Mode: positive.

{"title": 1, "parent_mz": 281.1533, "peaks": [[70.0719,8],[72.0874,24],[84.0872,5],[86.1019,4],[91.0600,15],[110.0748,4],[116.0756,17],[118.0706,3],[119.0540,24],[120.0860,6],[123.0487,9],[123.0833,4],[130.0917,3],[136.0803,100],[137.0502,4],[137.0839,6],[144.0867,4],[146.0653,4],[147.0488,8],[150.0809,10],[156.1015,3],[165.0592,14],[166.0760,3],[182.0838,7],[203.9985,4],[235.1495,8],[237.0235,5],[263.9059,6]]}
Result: Likely formula C14H20N2O4 ([M+H]+, ion C14H21N2O4+). Much of the strong signal is not assigned to this ion. Retention 79 s.

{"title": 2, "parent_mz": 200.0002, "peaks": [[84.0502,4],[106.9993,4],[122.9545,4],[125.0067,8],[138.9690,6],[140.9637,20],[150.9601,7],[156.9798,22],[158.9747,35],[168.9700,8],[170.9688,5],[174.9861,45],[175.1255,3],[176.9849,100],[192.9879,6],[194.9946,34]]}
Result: Likely inorganic or metal-containing ion. Confidence 0.80. Retention 87 s.

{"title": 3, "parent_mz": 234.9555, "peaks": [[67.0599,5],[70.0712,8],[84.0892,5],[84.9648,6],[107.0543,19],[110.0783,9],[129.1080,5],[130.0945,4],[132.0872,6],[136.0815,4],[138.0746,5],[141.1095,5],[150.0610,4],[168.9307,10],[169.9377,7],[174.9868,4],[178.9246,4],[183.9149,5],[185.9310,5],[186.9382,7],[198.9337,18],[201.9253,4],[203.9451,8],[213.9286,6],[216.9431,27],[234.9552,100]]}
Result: Likely inorganic or metal-containing ion. Confidence 0.80. Retention 83 s.

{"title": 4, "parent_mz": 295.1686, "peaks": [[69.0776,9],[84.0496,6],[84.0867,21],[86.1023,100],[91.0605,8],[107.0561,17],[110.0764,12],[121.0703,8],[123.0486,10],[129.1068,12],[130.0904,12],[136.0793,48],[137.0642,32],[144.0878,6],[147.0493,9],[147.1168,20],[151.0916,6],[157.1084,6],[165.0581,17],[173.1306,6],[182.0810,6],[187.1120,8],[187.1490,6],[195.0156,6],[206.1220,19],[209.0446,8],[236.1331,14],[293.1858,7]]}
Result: Ion formula probably C15H23N2O4+. A better scan would help confirm this. Much of the strong signal is not assigned to this ion. Retention 144 s.

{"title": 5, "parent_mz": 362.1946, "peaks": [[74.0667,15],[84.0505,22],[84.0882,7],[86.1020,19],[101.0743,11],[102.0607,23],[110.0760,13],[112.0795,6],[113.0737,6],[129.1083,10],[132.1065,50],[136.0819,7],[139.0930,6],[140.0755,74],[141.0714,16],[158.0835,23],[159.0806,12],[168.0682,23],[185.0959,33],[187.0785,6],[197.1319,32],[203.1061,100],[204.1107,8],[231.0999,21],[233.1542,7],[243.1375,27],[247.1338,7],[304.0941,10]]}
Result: Likely formula C15H27N3O7 ([M+H]+, ion C15H28N3O7+). Retention 151 s.

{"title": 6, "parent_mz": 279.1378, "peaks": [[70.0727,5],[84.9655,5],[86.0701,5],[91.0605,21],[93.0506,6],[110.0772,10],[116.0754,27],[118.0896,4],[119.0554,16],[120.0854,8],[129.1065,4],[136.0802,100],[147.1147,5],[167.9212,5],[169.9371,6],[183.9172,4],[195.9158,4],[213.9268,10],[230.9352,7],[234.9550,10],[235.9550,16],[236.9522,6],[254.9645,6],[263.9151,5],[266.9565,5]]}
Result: Ion formula probably C14H19N2O4+. A better scan would help confirm this. Much of the strong signal is not assigned to this ion. Retention 129 s.

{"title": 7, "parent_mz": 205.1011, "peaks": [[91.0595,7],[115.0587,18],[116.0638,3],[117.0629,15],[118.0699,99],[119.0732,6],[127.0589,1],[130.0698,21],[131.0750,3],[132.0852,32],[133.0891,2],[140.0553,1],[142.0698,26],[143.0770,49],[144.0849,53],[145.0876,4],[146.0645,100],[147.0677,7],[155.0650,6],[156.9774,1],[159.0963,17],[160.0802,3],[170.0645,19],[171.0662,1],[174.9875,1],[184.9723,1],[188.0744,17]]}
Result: Likely formula C11H12N2O2 ([M+H]+, ion C11H13N2O2+). Much of the strong signal is not assigned to this ion. Retention 94 s.

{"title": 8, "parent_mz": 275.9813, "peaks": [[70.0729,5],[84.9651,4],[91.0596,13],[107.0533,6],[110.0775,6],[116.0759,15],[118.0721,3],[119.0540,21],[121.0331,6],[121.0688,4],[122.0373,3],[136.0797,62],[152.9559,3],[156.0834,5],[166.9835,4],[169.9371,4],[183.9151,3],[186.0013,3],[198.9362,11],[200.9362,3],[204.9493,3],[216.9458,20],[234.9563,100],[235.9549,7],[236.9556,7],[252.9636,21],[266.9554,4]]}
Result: Likely inorganic or metal-containing ion. A better scan would help confirm this. Confidence 0.71. Retention 121 s.

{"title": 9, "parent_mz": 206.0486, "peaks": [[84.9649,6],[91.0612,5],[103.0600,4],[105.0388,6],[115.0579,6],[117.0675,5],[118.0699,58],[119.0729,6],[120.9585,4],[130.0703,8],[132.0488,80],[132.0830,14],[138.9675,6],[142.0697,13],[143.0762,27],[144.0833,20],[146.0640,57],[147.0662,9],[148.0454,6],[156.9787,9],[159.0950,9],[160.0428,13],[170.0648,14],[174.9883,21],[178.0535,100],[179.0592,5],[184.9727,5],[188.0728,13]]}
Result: Precursor loses CO to 178.0535, CH2O2 to 160.0428, C2H2O3 to 132.0488. Candidate ion formulas, none certain: C7H12NO4S+, score 0.92. The first would be C7H11NO4S as [M+H]+. Assuming C7H12NO4S+: peaks explained: 178.0535 C6H12NO3S+, 160.0428 C6H10NO2S+, 132.0488 C5H10NOS+, 118.0699 C5H12NS+, 115.0579 C6H11S+, 105.0388 C4H9OS+. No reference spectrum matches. Retention 141 s.

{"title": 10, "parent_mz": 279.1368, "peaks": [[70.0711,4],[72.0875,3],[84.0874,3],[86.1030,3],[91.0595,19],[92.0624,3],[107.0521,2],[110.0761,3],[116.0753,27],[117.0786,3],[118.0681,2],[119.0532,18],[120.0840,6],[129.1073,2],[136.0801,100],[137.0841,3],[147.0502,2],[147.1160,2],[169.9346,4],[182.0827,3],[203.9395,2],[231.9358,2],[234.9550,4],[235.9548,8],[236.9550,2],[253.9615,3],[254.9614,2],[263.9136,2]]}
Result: Ion formula probably C14H19N2O4+. A better scan would help confirm this. Much of the strong signal is not assigned to this ion. Retention 89 s.

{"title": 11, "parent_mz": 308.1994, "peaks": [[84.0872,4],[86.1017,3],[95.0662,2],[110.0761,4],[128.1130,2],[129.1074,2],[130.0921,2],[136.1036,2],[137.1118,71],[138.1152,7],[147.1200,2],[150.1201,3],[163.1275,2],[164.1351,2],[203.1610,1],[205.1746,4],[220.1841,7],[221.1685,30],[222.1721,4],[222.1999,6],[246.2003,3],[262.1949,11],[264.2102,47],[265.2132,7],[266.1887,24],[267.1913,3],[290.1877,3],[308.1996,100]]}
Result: Ion formula probably C16H26N3O3+. A better scan would help confirm this. Retention 150 s.

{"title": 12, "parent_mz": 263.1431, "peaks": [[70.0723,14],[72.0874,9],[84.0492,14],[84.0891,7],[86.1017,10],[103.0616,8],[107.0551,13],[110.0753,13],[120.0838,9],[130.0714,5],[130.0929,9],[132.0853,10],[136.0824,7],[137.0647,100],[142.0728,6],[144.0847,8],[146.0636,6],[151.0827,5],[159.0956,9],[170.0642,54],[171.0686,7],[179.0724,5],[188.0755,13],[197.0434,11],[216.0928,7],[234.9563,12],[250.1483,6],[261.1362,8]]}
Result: Candidate ion formulas, none certain: C11H23N2O3S+, score 0.16. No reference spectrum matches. Retention 148 s.

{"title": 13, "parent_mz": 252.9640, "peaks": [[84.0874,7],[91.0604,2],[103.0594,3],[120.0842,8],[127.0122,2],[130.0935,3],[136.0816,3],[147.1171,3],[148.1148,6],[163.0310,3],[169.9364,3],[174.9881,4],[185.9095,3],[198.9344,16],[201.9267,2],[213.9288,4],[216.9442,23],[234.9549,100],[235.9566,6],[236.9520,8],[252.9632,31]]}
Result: Likely inorganic or metal-containing ion. Confidence 0.80. Retention 113 s.

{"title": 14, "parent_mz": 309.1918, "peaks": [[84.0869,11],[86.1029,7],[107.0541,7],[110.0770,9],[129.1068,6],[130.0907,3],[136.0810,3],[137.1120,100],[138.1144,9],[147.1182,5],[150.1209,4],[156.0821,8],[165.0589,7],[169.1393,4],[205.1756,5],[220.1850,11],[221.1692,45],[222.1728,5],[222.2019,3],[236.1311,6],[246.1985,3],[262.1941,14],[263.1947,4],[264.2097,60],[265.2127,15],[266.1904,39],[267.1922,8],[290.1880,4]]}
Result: By mass alone: 147.1182 C11H15+. No confident formula. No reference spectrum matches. Retention 147 s.

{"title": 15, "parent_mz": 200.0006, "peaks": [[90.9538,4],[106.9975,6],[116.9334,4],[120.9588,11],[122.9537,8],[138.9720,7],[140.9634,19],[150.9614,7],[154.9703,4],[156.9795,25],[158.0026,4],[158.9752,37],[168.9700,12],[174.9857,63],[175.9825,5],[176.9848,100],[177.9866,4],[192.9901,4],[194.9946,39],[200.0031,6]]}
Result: Likely inorganic or metal-containing ion. Confidence 0.80. Retention 123 s.

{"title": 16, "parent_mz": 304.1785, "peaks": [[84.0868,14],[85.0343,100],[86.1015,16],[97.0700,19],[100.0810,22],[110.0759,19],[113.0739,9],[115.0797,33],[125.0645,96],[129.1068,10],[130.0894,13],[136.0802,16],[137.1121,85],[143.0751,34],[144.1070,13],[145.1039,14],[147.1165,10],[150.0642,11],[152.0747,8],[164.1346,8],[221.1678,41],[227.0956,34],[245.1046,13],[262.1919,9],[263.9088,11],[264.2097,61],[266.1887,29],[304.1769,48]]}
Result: The ion is C14H26NO6+. Much of the strong signal is not assigned to this ion. Retention 150 s.

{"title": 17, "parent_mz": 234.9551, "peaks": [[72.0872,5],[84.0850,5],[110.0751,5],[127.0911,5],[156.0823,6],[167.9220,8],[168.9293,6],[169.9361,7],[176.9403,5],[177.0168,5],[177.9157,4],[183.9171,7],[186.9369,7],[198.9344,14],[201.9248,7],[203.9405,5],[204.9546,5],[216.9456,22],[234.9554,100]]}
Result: Likely inorganic or metal-containing ion. A better scan would help confirm this. Confidence 0.76. Retention 133 s.

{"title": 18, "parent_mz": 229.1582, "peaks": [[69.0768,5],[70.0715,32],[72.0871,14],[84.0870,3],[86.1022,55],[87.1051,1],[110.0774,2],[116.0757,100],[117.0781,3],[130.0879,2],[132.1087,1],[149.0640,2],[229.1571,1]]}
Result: Ion formula probably C16H21O+. Possibly formed in the source. Much of the strong signal is not assigned to this ion. Retention 143 s.

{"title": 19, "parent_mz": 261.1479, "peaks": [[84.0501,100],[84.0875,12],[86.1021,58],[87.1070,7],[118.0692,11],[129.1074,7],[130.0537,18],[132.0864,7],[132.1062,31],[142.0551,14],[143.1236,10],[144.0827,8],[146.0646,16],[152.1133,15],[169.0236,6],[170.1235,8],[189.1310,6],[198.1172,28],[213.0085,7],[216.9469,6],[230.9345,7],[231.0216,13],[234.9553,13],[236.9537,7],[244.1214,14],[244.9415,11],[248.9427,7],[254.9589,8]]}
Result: Precursor loses NH3 to 244.1214, C5H7NO3 to 132.1062. No confident formula. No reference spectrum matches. Retention 127 s.

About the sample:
Sample origin: Mus musculus
Mass spectrometer: impact
Preparation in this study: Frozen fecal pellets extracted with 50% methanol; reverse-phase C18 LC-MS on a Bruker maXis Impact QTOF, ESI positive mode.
Extract: 50% methanol
Method: LC-MS C18 positive ESI, maXis Impact
Health: healthy
Material: feces
Treatment: uninfected control
Latitude and longitude as deposited: 32.84 N, 117.26 W
Time: day 7 post-infection
Infection phase: post
Accession: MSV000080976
